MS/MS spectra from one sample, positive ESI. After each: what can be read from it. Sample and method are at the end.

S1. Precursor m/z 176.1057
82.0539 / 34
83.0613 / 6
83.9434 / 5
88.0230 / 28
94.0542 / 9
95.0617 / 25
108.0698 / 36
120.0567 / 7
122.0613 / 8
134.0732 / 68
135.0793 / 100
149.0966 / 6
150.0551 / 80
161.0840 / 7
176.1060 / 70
By mass alone: 149.0966 C10H13O+, 83.0613 C4H7N2+. RT 30 s.

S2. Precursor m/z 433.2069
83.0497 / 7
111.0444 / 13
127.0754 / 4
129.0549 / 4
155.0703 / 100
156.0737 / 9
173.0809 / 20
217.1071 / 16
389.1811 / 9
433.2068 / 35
Tentatively 1,4,7,14,17,20-hexaoxacyclohexacosane-8,13,21,26-tetrone, O=C1CCCCC(=O)OCCOCCOC(=O)CCCCC(=O)OCCOCCO1 (C20H32O10, [M+H]+). Likely class: Carboxylic acids and derivatives. RT 13 s.
Assigned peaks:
- 83.0497 C5H7O+
- 111.0444 C6H7O2+
- 127.0754 C7H11O2+
- 129.0549 C6H9O3+
- 155.0703 C8H11O3+
- 173.0809 C8H13O4+
- 217.1071 C10H17O5+
- 389.1811 C18H29O9+
- 433.2068 precursor
Chance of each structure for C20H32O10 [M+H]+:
- 1,4,7,14,17,20-hexaoxacyclohexacosane-8,13,21,26-tetrone, O=C1CCCCC(=O)OCCOCCOC(=O)CCCCC(=O)OCCOCCO1 67%
- something else 33%

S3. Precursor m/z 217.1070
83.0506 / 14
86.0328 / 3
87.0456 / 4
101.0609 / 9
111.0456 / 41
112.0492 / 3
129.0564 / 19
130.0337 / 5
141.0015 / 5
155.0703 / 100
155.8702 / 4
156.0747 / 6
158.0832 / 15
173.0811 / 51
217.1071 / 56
Ion formula probably C9H14N4NaO+. A better scan would help confirm this. RT 20 s.

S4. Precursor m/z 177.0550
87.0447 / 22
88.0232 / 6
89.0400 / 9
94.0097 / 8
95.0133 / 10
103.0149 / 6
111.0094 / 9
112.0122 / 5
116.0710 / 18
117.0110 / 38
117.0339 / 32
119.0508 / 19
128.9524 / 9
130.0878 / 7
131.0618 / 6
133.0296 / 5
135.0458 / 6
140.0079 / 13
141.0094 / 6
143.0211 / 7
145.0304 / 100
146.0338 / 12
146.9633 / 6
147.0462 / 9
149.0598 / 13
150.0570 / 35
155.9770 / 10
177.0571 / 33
Ion formula probably C10H9O3+. Some main peaks are unassigned, so the spectrum may be mixed. RT 31 s.

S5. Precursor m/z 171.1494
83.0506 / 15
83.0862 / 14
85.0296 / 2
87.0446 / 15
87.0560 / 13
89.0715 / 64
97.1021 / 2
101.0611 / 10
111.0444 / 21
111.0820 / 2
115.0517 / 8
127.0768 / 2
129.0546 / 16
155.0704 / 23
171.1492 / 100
Ion formula probably C9H19N2O+. RT 19 s.

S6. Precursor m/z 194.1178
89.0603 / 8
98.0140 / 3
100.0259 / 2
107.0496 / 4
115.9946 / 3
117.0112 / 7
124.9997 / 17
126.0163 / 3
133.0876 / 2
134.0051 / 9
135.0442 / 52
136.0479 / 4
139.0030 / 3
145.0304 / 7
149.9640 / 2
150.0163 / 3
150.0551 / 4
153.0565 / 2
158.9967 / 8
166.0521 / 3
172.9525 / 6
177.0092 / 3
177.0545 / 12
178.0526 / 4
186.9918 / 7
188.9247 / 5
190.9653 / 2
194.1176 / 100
Composition C11H16NO2+; not identified further. RT 36 s.

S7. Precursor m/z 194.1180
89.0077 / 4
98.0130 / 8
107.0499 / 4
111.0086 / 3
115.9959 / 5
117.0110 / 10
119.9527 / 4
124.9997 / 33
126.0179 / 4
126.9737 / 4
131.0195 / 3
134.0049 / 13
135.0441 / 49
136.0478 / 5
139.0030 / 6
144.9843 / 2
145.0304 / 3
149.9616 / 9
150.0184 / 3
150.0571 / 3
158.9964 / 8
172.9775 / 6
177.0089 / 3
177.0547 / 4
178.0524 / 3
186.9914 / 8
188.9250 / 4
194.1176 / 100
Ion formula probably C11H16NO2+. RT 31 s.

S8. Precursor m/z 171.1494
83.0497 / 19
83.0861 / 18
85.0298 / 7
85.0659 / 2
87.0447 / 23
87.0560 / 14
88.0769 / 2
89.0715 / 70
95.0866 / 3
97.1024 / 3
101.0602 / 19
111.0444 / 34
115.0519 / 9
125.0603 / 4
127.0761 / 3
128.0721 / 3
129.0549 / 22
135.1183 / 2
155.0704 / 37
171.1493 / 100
Ion formula probably C9H19N2O+. RT 14 s.

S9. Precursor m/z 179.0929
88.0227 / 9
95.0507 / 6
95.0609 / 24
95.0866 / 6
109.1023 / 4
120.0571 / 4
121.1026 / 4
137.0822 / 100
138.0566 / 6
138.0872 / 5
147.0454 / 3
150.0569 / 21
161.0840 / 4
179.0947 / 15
Ion formula probably C8H11N4O+. RT 25 s.
Assigned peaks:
- 95.0609 C5H7N2+
- 137.0822 C6H9N4+
- 179.0947 precursor

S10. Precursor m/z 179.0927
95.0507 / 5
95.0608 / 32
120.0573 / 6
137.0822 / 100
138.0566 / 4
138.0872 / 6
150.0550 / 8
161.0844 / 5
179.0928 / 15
Ion formula probably C8H11N4O+. RT 20 s.
Assigned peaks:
- 95.0608 C5H7N2+
- 137.0822 C6H9N4+
- 179.0928 precursor

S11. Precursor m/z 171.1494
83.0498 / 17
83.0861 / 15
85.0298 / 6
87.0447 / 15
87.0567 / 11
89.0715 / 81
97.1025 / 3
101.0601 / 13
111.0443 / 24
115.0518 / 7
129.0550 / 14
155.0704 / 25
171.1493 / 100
Ion formula probably C9H19N2O+. RT 24 s.
Assigned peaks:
- 83.0498 C5H7O+
- 83.0861 C6H11+
- 89.0715 C3H9N2O+
- 171.1493 precursor
Chance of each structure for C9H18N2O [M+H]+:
- 2-amino-N-cyclohexylpropanamide, CC(N)C(=O)NC1CCCCC1 8%
- 3-Cyclohexyl-1,1-dimethylurea, CN(C)C(=O)NC1CCCCC1 6%
- something else 86%

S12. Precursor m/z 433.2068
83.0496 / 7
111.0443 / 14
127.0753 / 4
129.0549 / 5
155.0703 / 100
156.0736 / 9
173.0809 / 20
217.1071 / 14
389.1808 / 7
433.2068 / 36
Tentatively 1,4,7,14,17,20-hexaoxacyclohexacosane-8,13,21,26-tetrone, O=C1CCCCC(=O)OCCOCCOC(=O)CCCCC(=O)OCCOCCO1 (C20H32O10, [M+H]+). Likely class: Carboxylic acids and derivatives. RT 18 s.
Assigned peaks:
- 83.0496 C5H7O+
- 111.0443 C6H7O2+
- 129.0549 C6H9O3+
- 155.0703 C8H11O3+
- 173.0809 C8H13O4+
- 217.1071 C10H17O5+
- 389.1808 C18H29O9+
- 433.2068 precursor
Chance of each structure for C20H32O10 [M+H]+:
- 1,4,7,14,17,20-hexaoxacyclohexacosane-8,13,21,26-tetrone, O=C1CCCCC(=O)OCCOCCOC(=O)CCCCC(=O)OCCOCCO1 67%
- something else 33%

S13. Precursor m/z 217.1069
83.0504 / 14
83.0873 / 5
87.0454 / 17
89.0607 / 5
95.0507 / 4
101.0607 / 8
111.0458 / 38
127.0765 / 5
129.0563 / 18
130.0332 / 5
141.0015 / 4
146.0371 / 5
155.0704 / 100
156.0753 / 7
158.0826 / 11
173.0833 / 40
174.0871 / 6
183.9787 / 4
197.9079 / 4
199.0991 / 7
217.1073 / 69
Ion formula probably C9H14N4NaO+. A better scan would help confirm this. RT 25 s.

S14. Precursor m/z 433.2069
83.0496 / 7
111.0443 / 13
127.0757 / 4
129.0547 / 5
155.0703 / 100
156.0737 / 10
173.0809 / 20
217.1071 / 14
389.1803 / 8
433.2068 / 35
Tentatively 1,4,7,14,17,20-hexaoxacyclohexacosane-8,13,21,26-tetrone, O=C1CCCCC(=O)OCCOCCOC(=O)CCCCC(=O)OCCOCCO1 (C20H32O10, [M+H]+). Likely class: Carboxylic acids and derivatives. RT 29 s.
Assigned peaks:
- 83.0496 C5H7O+
- 111.0443 C6H7O2+
- 129.0547 C6H9O3+
- 155.0703 C8H11O3+
- 173.0809 C8H13O4+
- 217.1071 C10H17O5+
- 389.1803 C18H29O9+
- 433.2068 precursor
Chance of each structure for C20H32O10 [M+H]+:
- 1,4,7,14,17,20-hexaoxacyclohexacosane-8,13,21,26-tetrone, O=C1CCCCC(=O)OCCOCCOC(=O)CCCCC(=O)OCCOCCO1 67%
- something else 33%

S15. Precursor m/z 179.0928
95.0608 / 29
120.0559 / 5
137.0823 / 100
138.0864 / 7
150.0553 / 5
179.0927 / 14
Likely formula C8H10N4O ([M+H]+, ion C8H11N4O+). RT 15 s.
Assigned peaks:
- 95.0608 C5H7N2+
- 120.0559 C6H6N3+
- 137.0823 C6H9N4+
- 179.0927 precursor

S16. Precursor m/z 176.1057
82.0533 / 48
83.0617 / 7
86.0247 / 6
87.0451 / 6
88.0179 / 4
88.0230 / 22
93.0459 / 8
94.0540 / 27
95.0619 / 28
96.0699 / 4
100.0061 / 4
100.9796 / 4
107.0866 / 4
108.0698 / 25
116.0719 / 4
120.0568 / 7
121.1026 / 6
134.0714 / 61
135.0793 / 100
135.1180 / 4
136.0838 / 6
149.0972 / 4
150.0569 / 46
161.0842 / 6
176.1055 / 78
By mass alone: 134.0714 C7H8N3+, 87.0451 C4H7O2+. RT 16 s.

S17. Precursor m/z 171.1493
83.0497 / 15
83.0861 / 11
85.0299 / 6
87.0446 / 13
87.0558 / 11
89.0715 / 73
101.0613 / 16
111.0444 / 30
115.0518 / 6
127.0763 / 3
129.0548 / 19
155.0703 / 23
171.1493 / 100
Ion formula probably C9H19N2O+. RT 29 s.
Assigned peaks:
- 83.0497 C5H7O+
- 83.0861 C6H11+
- 87.0558 C3H7N2O+
- 89.0715 C3H9N2O+
- 171.1493 precursor
Chance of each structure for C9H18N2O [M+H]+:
- 2-amino-N-cyclohexylpropanamide, CC(N)C(=O)NC1CCCCC1 8%
- 3-Cyclohexyl-1,1-dimethylurea, CN(C)C(=O)NC1CCCCC1 6%
- something else 86%

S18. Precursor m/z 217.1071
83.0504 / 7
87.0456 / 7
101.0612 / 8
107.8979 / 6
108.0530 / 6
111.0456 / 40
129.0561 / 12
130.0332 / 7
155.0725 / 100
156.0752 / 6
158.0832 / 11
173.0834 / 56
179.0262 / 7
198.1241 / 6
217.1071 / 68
Ion formula probably C9H14N4NaO+. A better scan would help confirm this. Some main peaks are unassigned, so the spectrum may be mixed. RT 30 s.

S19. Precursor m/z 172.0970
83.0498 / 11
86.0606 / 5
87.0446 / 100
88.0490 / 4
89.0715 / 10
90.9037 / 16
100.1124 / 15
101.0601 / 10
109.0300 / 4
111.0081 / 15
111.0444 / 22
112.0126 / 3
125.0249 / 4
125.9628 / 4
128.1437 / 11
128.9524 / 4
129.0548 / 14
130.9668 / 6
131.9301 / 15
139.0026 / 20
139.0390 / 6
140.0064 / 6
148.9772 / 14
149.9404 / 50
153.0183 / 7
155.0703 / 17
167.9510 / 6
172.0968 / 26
Composition C8H14NO3+; not identified further. A better scan would help confirm this. RT 38 s.
Assigned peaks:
- 83.0498 C5H7O+
- 86.0606 C4H8NO+
- 87.0446 C4H7O2+
- 100.1124 C6H14N+
- 101.0601 C5H9O2+
- 111.0444 C6H7O2+
- 129.0548 C6H9O3+
- 155.0703 C8H11O3+
- 172.0968 precursor

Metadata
Organism or sample type: Zea mays
Mass spectrometer: Q-Exactive
Study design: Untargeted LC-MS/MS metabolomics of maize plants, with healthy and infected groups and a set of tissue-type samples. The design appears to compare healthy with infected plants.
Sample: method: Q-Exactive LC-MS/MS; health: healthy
Study: 3D-Maize I
Tags: Maize, Metabolomics, LC-MS/MS
